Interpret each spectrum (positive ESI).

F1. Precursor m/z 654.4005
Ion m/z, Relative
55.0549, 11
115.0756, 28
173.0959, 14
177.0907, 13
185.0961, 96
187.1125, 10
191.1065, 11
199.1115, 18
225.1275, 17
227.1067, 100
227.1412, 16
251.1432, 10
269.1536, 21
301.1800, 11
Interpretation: By mass alone: 115.0756 C6H11O2+, 55.0549 C4H7+. Formula: undetermined. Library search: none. Retention time: 6.5 min.

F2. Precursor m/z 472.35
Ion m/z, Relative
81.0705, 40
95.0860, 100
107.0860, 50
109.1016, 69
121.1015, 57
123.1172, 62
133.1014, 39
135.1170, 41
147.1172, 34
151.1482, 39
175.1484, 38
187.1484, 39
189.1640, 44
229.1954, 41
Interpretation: Composition C30H47O4+; not identified further. What was isolated is the M+1 isotope of that ion. Retention time: 6.6 min.

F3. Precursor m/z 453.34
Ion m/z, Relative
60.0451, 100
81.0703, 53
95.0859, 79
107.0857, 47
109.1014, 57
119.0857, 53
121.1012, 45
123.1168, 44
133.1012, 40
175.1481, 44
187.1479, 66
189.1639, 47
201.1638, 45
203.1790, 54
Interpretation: By mass alone: 133.1012 C10H13+, 123.1168 C9H15+, 119.0857 C9H11+, 109.1014 C8H13+, 107.0857 C8H11+, 95.0859 C7H11+, 81.0703 C6H9+, 60.0451 C2H6NO+. Formula: undetermined. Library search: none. Retention time: 6.6 min.

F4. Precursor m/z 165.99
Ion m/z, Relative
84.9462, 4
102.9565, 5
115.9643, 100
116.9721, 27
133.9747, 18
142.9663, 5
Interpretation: Reads as inorganic or metal-containing ion. Retention time: 6.6 min.

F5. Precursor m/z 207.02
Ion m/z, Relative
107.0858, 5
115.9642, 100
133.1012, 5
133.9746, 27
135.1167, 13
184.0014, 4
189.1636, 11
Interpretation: Formula: undetermined. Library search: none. Retention time: 6.6 min.

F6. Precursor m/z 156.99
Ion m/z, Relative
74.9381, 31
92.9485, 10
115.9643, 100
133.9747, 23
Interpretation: Reads as inorganic or metal-containing ion. Retention time: 6.6 min.

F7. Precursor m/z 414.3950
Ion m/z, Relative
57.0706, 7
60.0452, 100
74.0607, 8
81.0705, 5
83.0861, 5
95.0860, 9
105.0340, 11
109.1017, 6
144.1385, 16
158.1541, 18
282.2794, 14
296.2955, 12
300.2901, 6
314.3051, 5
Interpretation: By mass alone: 109.1017 C8H13+, 95.0860 C7H11+, 83.0861 C6H11+, 81.0705 C6H9+, 74.0607 C3H8NO+, 60.0452 C2H6NO+, 57.0706 C4H9+. Formula: undetermined. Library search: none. Retention time: 6.7 min.

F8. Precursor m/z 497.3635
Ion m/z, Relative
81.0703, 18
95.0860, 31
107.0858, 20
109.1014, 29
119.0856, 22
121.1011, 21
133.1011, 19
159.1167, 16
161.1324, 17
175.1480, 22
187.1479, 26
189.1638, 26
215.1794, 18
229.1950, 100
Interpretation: By mass alone: 161.1324 C12H17+, 159.1167 C12H15+, 133.1011 C10H13+, 119.0856 C9H11+, 109.1014 C8H13+, 107.0858 C8H11+, 95.0860 C7H11+, 81.0703 C6H9+. Formula: undetermined. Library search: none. Retention time: 6.7 min.

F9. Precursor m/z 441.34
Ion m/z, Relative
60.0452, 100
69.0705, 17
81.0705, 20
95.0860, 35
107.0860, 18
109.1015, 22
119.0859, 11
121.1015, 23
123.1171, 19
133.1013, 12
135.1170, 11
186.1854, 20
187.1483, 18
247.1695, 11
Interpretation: By mass alone: 135.1170 C10H15+, 133.1013 C10H13+, 123.1171 C9H15+, 119.0859 C9H11+, 109.1015 C8H13+, 107.0860 C8H11+, 95.0860 C7H11+, 81.0705 C6H9+, 69.0705 C5H9+, 60.0452 C2H6NO+. Formula: undetermined. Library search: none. Retention time: 6.7 min.

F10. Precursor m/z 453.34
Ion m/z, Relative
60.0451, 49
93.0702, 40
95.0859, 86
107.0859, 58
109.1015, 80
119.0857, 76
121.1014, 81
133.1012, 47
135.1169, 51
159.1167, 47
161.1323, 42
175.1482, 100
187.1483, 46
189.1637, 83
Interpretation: By mass alone: 161.1323 C12H17+, 159.1167 C12H15+, 135.1169 C10H15+, 133.1012 C10H13+, 119.0857 C9H11+, 109.1015 C8H13+, 107.0859 C8H11+, 95.0859 C7H11+, 93.0702 C7H9+, 60.0451 C2H6NO+. Formula: undetermined. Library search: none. Retention time: 6.8 min.

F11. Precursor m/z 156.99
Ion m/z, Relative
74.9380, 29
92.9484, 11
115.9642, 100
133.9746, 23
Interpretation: Reads as inorganic or metal-containing ion. Retention time: 6.8 min.

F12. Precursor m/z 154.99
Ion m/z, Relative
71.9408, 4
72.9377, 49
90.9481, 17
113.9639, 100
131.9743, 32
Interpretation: Reads as inorganic or metal-containing ion. Retention time: 6.8 min.

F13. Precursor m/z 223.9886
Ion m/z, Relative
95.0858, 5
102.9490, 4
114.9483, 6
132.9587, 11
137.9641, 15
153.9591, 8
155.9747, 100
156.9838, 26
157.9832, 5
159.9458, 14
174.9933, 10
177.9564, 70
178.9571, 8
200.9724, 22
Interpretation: Reads as inorganic or metal-containing ion. Retention time: 6.8 min.

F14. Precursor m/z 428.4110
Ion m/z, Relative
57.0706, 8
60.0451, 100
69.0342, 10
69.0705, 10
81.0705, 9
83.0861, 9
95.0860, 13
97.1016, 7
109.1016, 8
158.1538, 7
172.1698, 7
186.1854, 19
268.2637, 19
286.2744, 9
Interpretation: By mass alone: 109.1016 C8H13+, 97.1016 C7H13+, 95.0860 C7H11+, 83.0861 C6H11+, 81.0705 C6H9+, 69.0705 C5H9+, 69.0342 C4H5O+, 60.0451 C2H6NO+, 57.0706 C4H9+. Formula: undetermined. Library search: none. Retention time: 6.8 min.

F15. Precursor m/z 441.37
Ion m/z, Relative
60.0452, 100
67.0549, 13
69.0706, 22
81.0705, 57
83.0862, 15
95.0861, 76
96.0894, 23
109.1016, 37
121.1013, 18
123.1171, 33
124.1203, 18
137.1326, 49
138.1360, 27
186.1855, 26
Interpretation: By mass alone: 137.1326 C10H17+, 123.1171 C9H15+, 109.1016 C8H13+, 95.0861 C7H11+, 83.0862 C6H11+, 81.0705 C6H9+, 69.0706 C5H9+, 67.0549 C5H7+, 60.0452 C2H6NO+. Formula: undetermined. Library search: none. Retention time: 6.8 min.

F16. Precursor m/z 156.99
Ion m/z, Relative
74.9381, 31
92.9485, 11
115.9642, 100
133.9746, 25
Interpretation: Reads as inorganic or metal-containing ion. Retention time: 6.9 min.

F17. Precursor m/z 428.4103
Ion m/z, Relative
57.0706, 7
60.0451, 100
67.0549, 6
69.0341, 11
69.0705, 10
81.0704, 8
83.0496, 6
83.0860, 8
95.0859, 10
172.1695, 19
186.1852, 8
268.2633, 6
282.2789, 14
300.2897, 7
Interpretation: By mass alone: 95.0859 C7H11+, 83.0860 C6H11+, 83.0496 C5H7O+, 81.0704 C6H9+, 69.0705 C5H9+, 69.0341 C4H5O+, 67.0549 C5H7+, 60.0451 C2H6NO+, 57.0706 C4H9+. Formula: undetermined. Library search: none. Retention time: 6.9 min.

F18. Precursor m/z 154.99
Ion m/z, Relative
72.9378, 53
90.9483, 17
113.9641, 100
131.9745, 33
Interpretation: Reads as inorganic or metal-containing ion. Retention time: 6.9 min.

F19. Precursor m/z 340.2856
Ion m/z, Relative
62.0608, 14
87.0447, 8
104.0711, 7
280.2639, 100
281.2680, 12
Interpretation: By mass alone: 104.0711 C4H10NO2+, 87.0447 C4H7O2+, 62.0608 C2H8NO+. Formula: undetermined. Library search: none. Retention time: 6.9 min.

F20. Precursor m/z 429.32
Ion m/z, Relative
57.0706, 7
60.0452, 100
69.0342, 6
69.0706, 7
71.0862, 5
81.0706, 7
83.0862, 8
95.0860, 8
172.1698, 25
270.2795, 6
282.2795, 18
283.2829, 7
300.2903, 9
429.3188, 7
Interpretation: By mass alone: 95.0860 C7H11+, 83.0862 C6H11+, 81.0706 C6H9+, 71.0862 C5H11+, 69.0706 C5H9+, 69.0342 C4H5O+, 60.0452 C2H6NO+, 57.0706 C4H9+. Formula: undetermined. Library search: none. Retention time: 6.9 min.

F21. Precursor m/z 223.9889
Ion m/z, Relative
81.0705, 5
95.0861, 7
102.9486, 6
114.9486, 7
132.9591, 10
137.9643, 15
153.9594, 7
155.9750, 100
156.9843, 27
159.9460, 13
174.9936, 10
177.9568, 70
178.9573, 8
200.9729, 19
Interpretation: Reads as inorganic or metal-containing ion. Retention time: 6.9 min.

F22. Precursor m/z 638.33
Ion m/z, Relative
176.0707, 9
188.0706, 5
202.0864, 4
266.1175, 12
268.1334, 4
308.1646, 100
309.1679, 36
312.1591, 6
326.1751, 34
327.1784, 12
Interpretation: Formula: undetermined. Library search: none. Retention time: 6.9 min.

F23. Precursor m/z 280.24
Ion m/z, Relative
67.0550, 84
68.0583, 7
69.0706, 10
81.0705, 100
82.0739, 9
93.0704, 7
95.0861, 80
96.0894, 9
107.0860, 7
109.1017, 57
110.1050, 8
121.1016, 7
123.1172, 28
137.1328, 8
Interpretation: By mass alone: 137.1328 C10H17+, 123.1172 C9H15+, 109.1017 C8H13+, 107.0860 C8H11+, 95.0861 C7H11+, 93.0704 C7H9+, 81.0705 C6H9+, 69.0706 C5H9+, 67.0550 C5H7+. Formula: undetermined. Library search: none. Retention time: 6.9 min.

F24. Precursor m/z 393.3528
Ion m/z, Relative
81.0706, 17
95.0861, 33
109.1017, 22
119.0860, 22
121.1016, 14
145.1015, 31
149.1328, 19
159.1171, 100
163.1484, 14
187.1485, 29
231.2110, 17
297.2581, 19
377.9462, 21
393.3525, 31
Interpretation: By mass alone: 163.1484 C12H19+, 159.1171 C12H15+, 149.1328 C11H17+, 145.1015 C11H13+, 119.0860 C9H11+, 109.1017 C8H13+, 95.0861 C7H11+, 81.0706 C6H9+. Formula: undetermined. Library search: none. Retention time: 7.0 min.

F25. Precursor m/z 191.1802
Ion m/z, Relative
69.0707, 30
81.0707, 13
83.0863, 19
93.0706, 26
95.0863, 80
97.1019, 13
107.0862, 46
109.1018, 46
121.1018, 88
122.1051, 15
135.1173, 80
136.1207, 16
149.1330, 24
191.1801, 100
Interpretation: By mass alone: 149.1330 C11H17+, 135.1173 C10H15+, 109.1018 C8H13+, 107.0862 C8H11+, 97.1019 C7H13+, 95.0863 C7H11+, 93.0706 C7H9+, 83.0863 C6H11+, 81.0707 C6H9+, 69.0707 C5H9+. Formula: undetermined. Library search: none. Retention time: 7.0 min.

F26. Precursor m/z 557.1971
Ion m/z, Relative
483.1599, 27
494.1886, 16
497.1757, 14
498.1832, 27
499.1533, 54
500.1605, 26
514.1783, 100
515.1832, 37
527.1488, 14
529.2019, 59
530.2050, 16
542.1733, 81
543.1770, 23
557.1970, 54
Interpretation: Formula: undetermined. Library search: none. Retention time: 7.0 min.

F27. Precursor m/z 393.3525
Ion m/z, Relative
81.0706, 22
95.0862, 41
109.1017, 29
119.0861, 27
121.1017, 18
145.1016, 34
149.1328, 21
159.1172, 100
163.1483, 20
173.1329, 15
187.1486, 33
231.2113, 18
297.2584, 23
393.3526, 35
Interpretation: By mass alone: 173.1329 C13H17+, 163.1483 C12H19+, 159.1172 C12H15+, 149.1328 C11H17+, 145.1016 C11H13+, 119.0861 C9H11+, 109.1017 C8H13+, 95.0862 C7H11+, 81.0706 C6H9+. Formula: undetermined. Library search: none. Retention time: 7.0 min.

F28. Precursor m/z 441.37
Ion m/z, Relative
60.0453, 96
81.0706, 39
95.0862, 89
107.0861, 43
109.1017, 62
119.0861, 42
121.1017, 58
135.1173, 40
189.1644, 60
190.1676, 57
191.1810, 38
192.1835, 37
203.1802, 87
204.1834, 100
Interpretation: By mass alone: 135.1173 C10H15+, 119.0861 C9H11+, 109.1017 C8H13+, 107.0861 C8H11+, 95.0862 C7H11+, 81.0706 C6H9+, 60.0453 C2H6NO+. Formula: undetermined. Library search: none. Retention time: 7.0 min.

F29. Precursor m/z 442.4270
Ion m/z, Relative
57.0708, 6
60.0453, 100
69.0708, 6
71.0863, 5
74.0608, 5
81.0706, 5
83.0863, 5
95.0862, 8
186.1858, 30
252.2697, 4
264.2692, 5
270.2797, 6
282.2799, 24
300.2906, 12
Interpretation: By mass alone: 95.0862 C7H11+, 83.0863 C6H11+, 74.0608 C3H8NO+, 69.0708 C5H9+, 60.0453 C2H6NO+, 57.0708 C4H9+. Formula: undetermined. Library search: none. Retention time: 7.0 min.

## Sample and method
Source: Euphorbiaceae
Acquired on: Q-Exactive Plus
Study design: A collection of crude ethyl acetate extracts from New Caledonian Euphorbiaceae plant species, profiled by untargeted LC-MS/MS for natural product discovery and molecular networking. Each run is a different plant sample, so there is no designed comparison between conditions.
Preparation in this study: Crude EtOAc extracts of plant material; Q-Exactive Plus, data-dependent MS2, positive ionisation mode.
Run details: material: plant crude extract; setting: New Caledonia; extract: ethyl acetate; method: Q-Exactive Plus, ddMS2, positive mode
Data set: New Caledonian Euphorbiaceae part1
Tags: euphorbiaceae, new-caledonia
Accession: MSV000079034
